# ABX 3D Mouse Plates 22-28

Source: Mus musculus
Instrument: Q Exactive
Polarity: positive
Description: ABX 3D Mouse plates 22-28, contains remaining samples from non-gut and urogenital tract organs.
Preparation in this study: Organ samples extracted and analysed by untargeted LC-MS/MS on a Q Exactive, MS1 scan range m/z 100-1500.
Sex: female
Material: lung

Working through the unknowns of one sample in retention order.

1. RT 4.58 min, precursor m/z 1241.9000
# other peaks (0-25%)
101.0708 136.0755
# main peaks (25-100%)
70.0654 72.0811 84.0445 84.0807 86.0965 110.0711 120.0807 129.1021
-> Fragments with one fitting formula: 120.0807 C8H10N+, 86.0965 C5H12N+, 70.0654 C4H8N+. Often a marker: 120.0807 (phenylalanine immonium), 86.0965 (leucine or isoleucine immonium), 70.0654 (proline immonium); isomers are possible. Formula: undetermined. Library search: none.

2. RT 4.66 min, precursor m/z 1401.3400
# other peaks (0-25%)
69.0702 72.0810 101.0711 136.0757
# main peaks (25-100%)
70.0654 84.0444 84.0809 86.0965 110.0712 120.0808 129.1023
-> Fragments with one fitting formula: 120.0808 C8H10N+, 86.0965 C5H12N+, 70.0654 C4H8N+. Often a marker: 120.0808 (phenylalanine immonium), 86.0965 (leucine or isoleucine immonium), 70.0654 (proline immonium); isomers are possible. Formula: undetermined. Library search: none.

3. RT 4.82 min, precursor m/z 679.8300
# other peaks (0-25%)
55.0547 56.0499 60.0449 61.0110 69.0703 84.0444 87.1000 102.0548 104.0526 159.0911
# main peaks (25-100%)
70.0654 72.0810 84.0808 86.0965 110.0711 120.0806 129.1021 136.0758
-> Fragments with one fitting formula: 120.0806 C8H10N+, 86.0965 C5H12N+, 72.0810 C4H10N+. Often a marker: 120.0806 (phenylalanine immonium), 86.0965 (leucine or isoleucine immonium); isomers are possible. Formula: undetermined. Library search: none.

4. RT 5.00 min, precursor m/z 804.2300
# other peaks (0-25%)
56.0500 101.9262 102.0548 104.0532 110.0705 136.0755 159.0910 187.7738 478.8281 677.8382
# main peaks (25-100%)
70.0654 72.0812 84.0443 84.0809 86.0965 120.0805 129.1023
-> Fragments with one fitting formula: 86.0965 C5H12N+, 72.0812 C4H10N+, 70.0654 C4H8N+. Often a marker: 86.0965 (leucine or isoleucine immonium), 70.0654 (proline immonium); isomers are possible. Formula: undetermined. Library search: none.

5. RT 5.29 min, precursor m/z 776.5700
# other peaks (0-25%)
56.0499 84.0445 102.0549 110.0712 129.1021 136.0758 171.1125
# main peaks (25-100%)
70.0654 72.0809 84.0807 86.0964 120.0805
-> Fragments with one fitting formula: 86.0964 C5H12N+, 72.0809 C4H10N+, 70.0654 C4H8N+. Often a marker: 86.0964 (leucine or isoleucine immonium), 70.0654 (proline immonium); isomers are possible. Formula: undetermined. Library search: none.

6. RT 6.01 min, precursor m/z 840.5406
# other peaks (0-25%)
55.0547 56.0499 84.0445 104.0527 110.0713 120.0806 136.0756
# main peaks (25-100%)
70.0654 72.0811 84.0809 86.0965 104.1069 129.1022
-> Fragments with one fitting formula: 86.0965 C5H12N+, 72.0811 C4H10N+, 70.0654 C4H8N+. Often a marker: 86.0965 (leucine or isoleucine immonium), 70.0654 (proline immonium); isomers are possible. Formula: undetermined. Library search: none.

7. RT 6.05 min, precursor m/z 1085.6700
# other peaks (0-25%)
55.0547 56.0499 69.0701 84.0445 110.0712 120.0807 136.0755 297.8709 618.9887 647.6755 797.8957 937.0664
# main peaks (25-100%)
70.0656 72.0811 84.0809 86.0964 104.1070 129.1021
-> Fragments with one fitting formula: 104.1070 C5H14NO+, 86.0964 C5H12N+, 70.0656 C4H8N+. Often a marker: 104.1070 (choline), 86.0964 (leucine or isoleucine immonium), 70.0656 (proline immonium); isomers are possible. Formula: undetermined. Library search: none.

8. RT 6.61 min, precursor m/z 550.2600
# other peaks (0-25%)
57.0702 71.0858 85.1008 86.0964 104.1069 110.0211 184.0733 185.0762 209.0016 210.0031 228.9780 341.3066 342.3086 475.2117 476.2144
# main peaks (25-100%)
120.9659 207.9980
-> Tentative composition C24H36N7O8+. This spectrum alone may not be enough to confirm it.
Ranked candidates for C24H35N7O8 [M+H]+: NC(=O)CCC(N)C(=O)NC(CCC(N)=O)C(=O)NC(CCC(N)=O)C(=O)NC(Cc1ccccc1)C(=O)O (in silico): 12%; none of these: 88%

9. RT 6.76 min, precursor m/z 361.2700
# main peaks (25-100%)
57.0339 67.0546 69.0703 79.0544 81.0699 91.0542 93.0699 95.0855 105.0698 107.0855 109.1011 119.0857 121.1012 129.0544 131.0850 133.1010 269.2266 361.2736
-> Fragments with one fitting formula: 95.0855 C7H11+, 93.0699 C7H9+, 67.0546 C5H7+. Ranked ion formulas (unconfirmed): C21H38NaO3+ (score 0.09, explains 100%). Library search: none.

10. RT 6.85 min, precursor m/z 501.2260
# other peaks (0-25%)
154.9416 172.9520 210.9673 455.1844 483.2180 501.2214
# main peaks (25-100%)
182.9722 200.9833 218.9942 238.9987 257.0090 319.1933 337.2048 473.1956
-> Losses from the precursor: C2H4 to 473.1956, C2H6O to 455.1844. Formula: undetermined. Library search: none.

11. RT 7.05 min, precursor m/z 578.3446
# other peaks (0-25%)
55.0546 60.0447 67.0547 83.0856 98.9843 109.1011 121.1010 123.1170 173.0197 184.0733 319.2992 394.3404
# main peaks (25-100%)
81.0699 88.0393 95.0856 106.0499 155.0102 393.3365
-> Tentatively the lipid LPS 22:2 (C28H52NO9P, [M+H]+).

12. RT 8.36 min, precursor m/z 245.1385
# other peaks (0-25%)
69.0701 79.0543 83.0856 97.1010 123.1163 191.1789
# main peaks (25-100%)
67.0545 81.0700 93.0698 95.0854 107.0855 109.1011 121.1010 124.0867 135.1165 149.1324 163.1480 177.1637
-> Losses from the precursor: C6H10O5 to 83.0856. Tentative composition C12H21O5+. This scan alone may not settle the call.

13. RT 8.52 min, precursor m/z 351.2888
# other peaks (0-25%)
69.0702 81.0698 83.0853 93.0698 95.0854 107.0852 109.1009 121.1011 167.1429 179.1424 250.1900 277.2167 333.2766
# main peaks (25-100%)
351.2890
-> Ion formula C22H39O3+; adduct and structure open.

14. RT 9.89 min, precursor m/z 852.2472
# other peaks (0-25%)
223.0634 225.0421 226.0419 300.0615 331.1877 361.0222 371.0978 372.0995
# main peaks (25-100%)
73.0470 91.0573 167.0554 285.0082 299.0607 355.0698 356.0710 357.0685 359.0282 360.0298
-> Reads as siloxane background ion.
